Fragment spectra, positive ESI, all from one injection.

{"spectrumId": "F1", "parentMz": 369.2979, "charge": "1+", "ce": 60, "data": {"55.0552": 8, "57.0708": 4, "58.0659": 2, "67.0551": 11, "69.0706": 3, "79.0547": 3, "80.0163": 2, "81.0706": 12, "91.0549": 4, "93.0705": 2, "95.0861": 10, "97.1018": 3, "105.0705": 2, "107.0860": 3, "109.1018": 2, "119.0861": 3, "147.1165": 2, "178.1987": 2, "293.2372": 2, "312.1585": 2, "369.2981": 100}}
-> By mass alone: 119.0861 C9H11+, 109.1018 C8H13+, 107.0860 C8H11+, 105.0705 C8H9+, 97.1018 C7H13+, 95.0861 C7H11+, 93.0705 C7H9+, 91.0549 C7H7+, 81.0706 C6H9+, 79.0547 C6H7+, 69.0706 C5H9+, 67.0551 C5H7+, 58.0659 C3H8N+. Often a marker: 91.0549 (benzyl or tropylium); isomers are possible. No confident formula. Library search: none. It comes off at 10.7 min.

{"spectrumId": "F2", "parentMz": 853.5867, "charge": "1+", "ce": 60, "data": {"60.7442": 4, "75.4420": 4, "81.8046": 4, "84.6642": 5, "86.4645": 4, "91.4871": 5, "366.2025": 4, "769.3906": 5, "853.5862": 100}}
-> The ion is C42H86NaO15+. This ion alone may not settle the call. It comes off at 10.8 min.

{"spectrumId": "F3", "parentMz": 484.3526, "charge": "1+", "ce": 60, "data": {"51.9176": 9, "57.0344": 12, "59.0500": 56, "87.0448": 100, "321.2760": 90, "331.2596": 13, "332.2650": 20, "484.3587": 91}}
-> By mass alone: 87.0448 C4H7O2+, 59.0500 C3H7O+, 57.0344 C3H5O+. No confident formula. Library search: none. It comes off at 10.8 min.

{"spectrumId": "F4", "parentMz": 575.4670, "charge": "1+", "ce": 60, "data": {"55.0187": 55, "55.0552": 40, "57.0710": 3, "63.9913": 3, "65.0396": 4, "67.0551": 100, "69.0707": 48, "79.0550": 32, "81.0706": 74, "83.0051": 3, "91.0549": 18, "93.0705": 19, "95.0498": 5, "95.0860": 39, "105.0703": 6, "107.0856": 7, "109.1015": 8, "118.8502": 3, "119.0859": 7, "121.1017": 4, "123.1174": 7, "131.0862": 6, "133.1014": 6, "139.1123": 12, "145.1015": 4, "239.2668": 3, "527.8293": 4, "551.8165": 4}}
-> Ion formula probably C36H63O5+. (p = 0.88). It comes off at 10.8 min.
Peaks:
- 139.1123 = C9H15O+
- 133.1014 = C10H13+
- 131.0862 = C10H11+
- 123.1174 = C9H15+
- 121.1017 = C9H13+
- 119.0859 = C9H11+
- 109.1015 = C8H13+
- 107.0856 = C8H11+
- 105.0703 = C8H9+
- 95.0860 = C7H11+
- 95.0498 = C6H7O+
- 93.0705 = C7H9+
- 91.0549 = C7H7+
- 81.0706 = C6H9+
- 79.0550 = C6H7+
- 69.0707 = C5H9+
- 67.0551 = C5H7+
- 55.0552 = C4H7+
- 55.0187 = C3H3O+

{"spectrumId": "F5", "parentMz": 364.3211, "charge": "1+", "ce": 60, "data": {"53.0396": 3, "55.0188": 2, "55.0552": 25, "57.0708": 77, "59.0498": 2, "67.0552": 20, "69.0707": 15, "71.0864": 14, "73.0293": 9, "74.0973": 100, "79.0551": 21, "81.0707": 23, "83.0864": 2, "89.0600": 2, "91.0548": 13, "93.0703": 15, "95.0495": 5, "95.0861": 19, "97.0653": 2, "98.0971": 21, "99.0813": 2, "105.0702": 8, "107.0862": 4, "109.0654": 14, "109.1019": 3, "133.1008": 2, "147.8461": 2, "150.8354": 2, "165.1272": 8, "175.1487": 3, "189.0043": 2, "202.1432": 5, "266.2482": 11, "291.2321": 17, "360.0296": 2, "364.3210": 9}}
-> Tentatively the lipid FA 19:3;O amide of isobutylamine (C23H41NO2, [M+H]+). (p = 0.56). It comes off at 10.9 min.
Peaks:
- 364.3210 = C23H42NO2+ (precursor)
- 109.0654 = C7H9O+
- 107.0862 = C8H11+
- 105.0702 = C8H9+
- 98.0971 = C6H12N+
- 95.0861 = C7H11+
- 95.0495 = C6H7O+
- 93.0703 = C7H9+
- 91.0548 = C7H7+
- 81.0707 = C6H9+
- 79.0551 = C6H7+
- 74.0973 = C4H12N+
- 73.0293 = C3H5O2+
- 71.0864 = C5H11+
- 69.0707 = C5H9+
- 67.0552 = C5H7+
- 57.0708 = C4H9+
- 55.0552 = C4H7+

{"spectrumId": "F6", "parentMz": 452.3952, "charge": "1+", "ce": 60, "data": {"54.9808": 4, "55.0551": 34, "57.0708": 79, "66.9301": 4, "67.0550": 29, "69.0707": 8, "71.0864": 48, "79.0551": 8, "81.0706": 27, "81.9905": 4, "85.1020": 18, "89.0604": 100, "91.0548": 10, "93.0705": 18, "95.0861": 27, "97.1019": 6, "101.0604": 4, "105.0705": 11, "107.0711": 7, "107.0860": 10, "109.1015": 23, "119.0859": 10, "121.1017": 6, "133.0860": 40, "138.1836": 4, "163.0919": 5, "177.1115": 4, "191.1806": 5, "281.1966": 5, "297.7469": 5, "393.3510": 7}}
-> Ion formula probably C24H54NO6+. (p = 0.71). It comes off at 11.1 min.
Structure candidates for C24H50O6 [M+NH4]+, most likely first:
- CCCCCCCCCCCCCCOCCOCCOCCOCCOCCO (0.43)
- none of these (0.57)
Peaks:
- 281.1966 = C13H29O6+
- 191.1806 = C14H23+
- 121.1017 = C9H13+
- 119.0859 = C9H11+
- 109.1015 = C8H13+
- 107.0860 = C8H11+
- 107.0711 = C4H11O3+
- 105.0705 = C8H9+
- 101.0604 = C5H9O2+
- 97.1019 = C7H13+
- 95.0861 = C7H11+
- 93.0705 = C7H9+
- 91.0548 = C7H7+
- 85.1020 = C6H13+
- 81.0706 = C6H9+
- 79.0551 = C6H7+
- 71.0864 = C5H11+
- 69.0707 = C5H9+
- 67.0550 = C5H7+
- 57.0708 = C4H9+
- 55.0551 = C4H7+

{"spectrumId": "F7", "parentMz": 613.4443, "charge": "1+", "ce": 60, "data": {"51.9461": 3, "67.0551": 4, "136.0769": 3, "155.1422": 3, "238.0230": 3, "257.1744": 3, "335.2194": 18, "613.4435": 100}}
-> By mass alone: 136.0769 C8H10NO+, 67.0551 C5H7+. Often a marker: 136.0769 (tyrosine immonium); isomers are possible. No confident formula. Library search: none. It comes off at 11.2 min.

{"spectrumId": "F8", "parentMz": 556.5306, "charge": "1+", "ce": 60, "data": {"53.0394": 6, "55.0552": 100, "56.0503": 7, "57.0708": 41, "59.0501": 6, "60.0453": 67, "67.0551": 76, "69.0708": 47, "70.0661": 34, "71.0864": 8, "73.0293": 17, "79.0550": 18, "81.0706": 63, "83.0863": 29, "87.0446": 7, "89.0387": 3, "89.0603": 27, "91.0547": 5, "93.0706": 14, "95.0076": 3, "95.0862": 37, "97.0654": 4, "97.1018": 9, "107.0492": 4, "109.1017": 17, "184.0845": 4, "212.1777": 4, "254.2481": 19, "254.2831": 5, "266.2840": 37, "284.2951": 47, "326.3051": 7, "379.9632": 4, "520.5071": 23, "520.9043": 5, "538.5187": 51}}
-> Tentatively the lipid Cer 34:0;O3 (C34H69NO4, [M+H]+). (p = 0.69). It comes off at 11.4 min.
Peaks:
- 109.1017 = C8H13+
- 107.0492 = C7H7O+
- 97.1018 = C7H13+
- 95.0862 = C7H11+
- 93.0706 = C7H9+
- 91.0547 = C7H7+
- 87.0446 = C4H7O2+
- 83.0863 = C6H11+
- 81.0706 = C6H9+
- 79.0550 = C6H7+
- 73.0293 = C3H5O2+
- 71.0864 = C5H11+
- 70.0661 = C4H8N+
- 69.0708 = C5H9+
- 67.0551 = C5H7+
- 60.0453 = C2H6NO+
- 59.0501 = C3H7O+
- 57.0708 = C4H9+
- 56.0503 = C3H6N+
- 55.0552 = C4H7+
- 53.0394 = C4H5+

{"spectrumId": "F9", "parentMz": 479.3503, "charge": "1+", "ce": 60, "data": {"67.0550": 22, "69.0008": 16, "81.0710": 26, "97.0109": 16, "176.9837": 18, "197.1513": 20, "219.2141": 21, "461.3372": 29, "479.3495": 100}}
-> Ion formula probably C30H48NaO3+. This ion alone may not settle the call. It comes off at 11.5 min.

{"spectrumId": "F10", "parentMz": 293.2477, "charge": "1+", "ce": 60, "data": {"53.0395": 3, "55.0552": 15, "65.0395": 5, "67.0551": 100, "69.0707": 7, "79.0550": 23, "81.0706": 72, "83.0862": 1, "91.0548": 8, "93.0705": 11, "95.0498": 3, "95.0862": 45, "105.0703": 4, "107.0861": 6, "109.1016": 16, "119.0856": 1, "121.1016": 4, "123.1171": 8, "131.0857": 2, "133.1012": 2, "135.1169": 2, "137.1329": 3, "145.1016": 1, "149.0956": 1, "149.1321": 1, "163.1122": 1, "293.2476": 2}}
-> Tentatively the lipid FA 18:3 methyl ester (C19H32O2, [M+H]+). (p = 0.83). It comes off at 11.6 min.
Peaks:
- 293.2476 = C19H33O2+ (precursor)
- 123.1171 = C9H15+
- 121.1016 = C9H13+
- 109.1016 = C8H13+
- 107.0861 = C8H11+
- 105.0703 = C8H9+
- 95.0862 = C7H11+
- 93.0705 = C7H9+
- 91.0548 = C7H7+
- 81.0706 = C6H9+
- 79.0550 = C6H7+
- 69.0707 = C5H9+
- 67.0551 = C5H7+
- 65.0395 = C5H5+
- 55.0552 = C4H7+

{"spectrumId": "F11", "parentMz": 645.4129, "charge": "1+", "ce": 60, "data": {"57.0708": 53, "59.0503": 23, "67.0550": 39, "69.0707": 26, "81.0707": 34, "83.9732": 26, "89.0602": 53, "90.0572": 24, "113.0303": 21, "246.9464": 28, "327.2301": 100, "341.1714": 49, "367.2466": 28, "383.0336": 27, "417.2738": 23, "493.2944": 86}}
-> By mass alone: 89.0602 C4H9O2+, 81.0707 C6H9+, 69.0707 C5H9+, 67.0550 C5H7+. Often a marker: 89.0602 (polyethylene glycol unit); isomers are possible. No confident formula. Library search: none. The spectrum may be mixed. It comes off at 11.6 min.

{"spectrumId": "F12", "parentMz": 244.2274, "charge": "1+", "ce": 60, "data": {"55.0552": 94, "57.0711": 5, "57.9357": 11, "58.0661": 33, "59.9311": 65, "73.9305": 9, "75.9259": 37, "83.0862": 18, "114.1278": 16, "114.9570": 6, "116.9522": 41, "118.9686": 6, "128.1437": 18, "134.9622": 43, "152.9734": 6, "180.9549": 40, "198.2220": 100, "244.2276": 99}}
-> Ion C14H30NO2+, likely [M+H]+ of C14H29NO2; structure open. (p = 0.74). It comes off at 11.6 min.
Structure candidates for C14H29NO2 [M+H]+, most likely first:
- CCCCCCCNC(CCCCC)C(=O)O (in silico) (0.05)
- CCCCCCNC(CCCCCC)C(=O)O (in silico) (0.05)
- none of these (0.90)
Peaks:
- 244.2276 = C14H30NO2+ (precursor)
- 198.2220 = C13H28N+
- 128.1437 = C8H18N+
- 114.1278 = C7H16N+
- 83.0862 = C6H11+
- 58.0661 = C3H8N+
- 57.0711 = C4H9+
- 55.0552 = C4H7+

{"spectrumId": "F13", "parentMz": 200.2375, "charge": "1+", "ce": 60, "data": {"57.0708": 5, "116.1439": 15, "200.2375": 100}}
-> The ion is C13H30N+. A better scan would help confirm this. (p = 0.97). It comes off at 11.7 min.
Peaks:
- 200.2375 = C13H30N+ (precursor)
- 116.1439 = C7H18N+
- 57.0708 = C4H9+

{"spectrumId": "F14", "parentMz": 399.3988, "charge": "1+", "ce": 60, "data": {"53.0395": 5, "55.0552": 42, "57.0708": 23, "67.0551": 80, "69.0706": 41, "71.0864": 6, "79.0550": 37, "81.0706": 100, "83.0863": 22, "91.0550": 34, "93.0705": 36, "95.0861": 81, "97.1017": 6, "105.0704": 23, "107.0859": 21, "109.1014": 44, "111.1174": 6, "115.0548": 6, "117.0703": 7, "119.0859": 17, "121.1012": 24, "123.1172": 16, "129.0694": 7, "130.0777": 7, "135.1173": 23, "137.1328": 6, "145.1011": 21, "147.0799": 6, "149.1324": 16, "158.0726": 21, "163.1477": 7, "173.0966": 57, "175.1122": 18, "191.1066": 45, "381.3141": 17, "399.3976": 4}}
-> Ion formula probably C29H51+. (p = 0.54) The spectrum may be mixed. It comes off at 11.9 min.
Peaks:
- 399.3976 = C29H51+ (precursor)
- 149.1324 = C11H17+
- 145.1011 = C11H13+
- 137.1328 = C10H17+
- 135.1173 = C10H15+
- 123.1172 = C9H15+
- 121.1012 = C9H13+
- 119.0859 = C9H11+
- 117.0703 = C9H9+
- 111.1174 = C8H15+
- 109.1014 = C8H13+
- 107.0859 = C8H11+
- 105.0704 = C8H9+
- 97.1017 = C7H13+
- 95.0861 = C7H11+
- 93.0705 = C7H9+
- 91.0550 = C7H7+
- 83.0863 = C6H11+
- 81.0706 = C6H9+
- 79.0550 = C6H7+
- 71.0864 = C5H11+
- 69.0706 = C5H9+
- 67.0551 = C5H7+
- 57.0708 = C4H9+
- 55.0552 = C4H7+
- 53.0395 = C4H5+

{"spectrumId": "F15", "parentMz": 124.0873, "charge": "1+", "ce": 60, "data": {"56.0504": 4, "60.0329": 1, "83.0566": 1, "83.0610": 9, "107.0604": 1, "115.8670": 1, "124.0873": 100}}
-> Ion formula probably C6H10N3+. (p = 0.80). It comes off at 11.9 min.
Peaks:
- 124.0873 = C6H10N3+ (precursor)
- 107.0604 = C6H7N2+
- 83.0610 = C4H7N2+
- 56.0504 = C3H6N+

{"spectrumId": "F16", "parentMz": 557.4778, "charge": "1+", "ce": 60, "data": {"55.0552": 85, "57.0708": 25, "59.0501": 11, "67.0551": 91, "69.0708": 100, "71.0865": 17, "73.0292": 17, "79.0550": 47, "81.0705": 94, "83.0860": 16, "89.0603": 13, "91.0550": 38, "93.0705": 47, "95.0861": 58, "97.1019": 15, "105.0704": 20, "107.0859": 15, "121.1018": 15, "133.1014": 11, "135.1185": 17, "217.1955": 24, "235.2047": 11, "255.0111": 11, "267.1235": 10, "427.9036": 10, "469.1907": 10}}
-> Candidate ion formulas, none certain: C33H65O6+ 0.84. The first would be C33H64O6 as [M+H]+. Assuming C33H65O6+: fragment formulas: 217.1955 C16H25+, 135.1185 C10H15+, 133.1014 C10H13+, 121.1018 C9H13+, 107.0859 C8H11+, 105.0704 C8H9+, 97.1019 C7H13+, 95.0861 C7H11+, 93.0705 C7H9+, 91.0550 C7H7+, 83.0860 C6H11+, 81.0705 C6H9+, 79.0550 C6H7+, 73.0292 C3H5O2+, 71.0865 C5H11+, 69.0708 C5H9+, 67.0551 C5H7+, 59.0501 C3H7O+, 57.0708 C4H9+, 55.0552 C4H7+. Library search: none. It comes off at 12.2 min.

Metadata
Instrument: Thermo Q Exactive Orbitrap
Sample metadata: run type: pooled QC; material: Feces; duration: 2 weeks; chromatography: Reversed phase; ACQUITY UPLC HSS T3 (100 x 2.1mm, 1.8um)
Dataset: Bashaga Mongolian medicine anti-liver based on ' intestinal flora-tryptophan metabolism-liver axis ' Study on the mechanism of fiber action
